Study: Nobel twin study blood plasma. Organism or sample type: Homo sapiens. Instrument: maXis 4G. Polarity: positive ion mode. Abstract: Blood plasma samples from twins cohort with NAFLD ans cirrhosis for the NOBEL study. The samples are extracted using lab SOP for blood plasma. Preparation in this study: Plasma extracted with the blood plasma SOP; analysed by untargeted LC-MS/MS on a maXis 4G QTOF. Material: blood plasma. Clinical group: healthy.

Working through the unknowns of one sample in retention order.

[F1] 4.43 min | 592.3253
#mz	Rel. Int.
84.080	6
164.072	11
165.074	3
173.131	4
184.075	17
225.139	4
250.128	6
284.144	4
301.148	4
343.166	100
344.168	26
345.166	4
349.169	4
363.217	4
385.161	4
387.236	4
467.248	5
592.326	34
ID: Ion formula probably C28H51NO10P+. A better scan would help confirm this. (p = 0.70).
Chance of each structure for C28H50NO10P [M+H]+: 2-(prostaglandin E2)-glycero-3-phosphocholine, CCCCCC(O)C=CC1C(O)CC(=O)C1CC=CCCCC(=O)OC(CO)COP(=O)([O-])OCC[N+](C)(C)C 0.22; 2-(prostaglandin H2)-glycero-3-phosphocholine, CCCCCC(O)C=CC1C2CC(OO2)C1CC=CCCCC(=O)OC(CO)COP(=O)([O-])OCC[N+](C)(C)C 0.22; something else 0.56

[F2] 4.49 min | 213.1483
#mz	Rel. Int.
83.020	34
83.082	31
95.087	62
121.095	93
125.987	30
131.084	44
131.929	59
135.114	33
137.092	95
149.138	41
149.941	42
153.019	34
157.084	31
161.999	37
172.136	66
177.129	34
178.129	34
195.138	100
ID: Mass differences fit H2O to 195.138. Composition C12H21O3+; not identified further. Much of the strong signal is not assigned to this ion.

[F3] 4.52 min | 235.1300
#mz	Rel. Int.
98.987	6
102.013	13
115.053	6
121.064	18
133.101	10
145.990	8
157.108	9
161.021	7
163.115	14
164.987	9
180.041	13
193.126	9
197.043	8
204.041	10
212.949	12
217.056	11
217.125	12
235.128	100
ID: Low-mass fragments fit 157.108 C6H13N4O+. No formula scored well. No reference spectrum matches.

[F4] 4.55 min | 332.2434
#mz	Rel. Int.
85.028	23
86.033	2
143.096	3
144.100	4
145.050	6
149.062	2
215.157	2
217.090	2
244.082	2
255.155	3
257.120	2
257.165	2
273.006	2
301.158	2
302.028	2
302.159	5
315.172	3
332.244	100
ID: Composition C17H34NO5+; not identified further. A better scan would help confirm this. (p = 0.96)

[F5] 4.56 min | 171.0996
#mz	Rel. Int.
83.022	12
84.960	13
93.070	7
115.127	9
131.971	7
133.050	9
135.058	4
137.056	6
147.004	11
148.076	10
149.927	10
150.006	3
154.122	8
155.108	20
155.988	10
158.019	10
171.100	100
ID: Low-mass fragments fit 93.070 C7H9+. No formula scored well. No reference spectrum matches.

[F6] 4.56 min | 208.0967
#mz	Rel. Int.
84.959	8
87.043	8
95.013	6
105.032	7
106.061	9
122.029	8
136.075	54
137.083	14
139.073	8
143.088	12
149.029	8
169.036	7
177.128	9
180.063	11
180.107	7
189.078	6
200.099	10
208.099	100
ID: Low-mass fragments fit 136.075 C8H10NO+, 95.013 C5H3O2+. Often a marker: 136.075 (tyrosine immonium); isomers are possible. Ranked ion formulas (unconfirmed): C11H14NO3+ 0.10. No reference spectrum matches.

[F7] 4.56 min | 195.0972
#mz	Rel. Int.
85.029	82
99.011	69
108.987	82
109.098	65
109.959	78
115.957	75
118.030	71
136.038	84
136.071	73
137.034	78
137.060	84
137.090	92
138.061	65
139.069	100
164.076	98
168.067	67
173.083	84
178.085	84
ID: No formula scored well. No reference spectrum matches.

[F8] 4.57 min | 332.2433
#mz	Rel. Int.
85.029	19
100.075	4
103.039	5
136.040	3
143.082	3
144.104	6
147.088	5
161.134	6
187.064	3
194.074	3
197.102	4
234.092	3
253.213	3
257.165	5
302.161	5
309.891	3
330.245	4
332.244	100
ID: Composition C17H34NO5+; not identified further. A better scan would help confirm this.
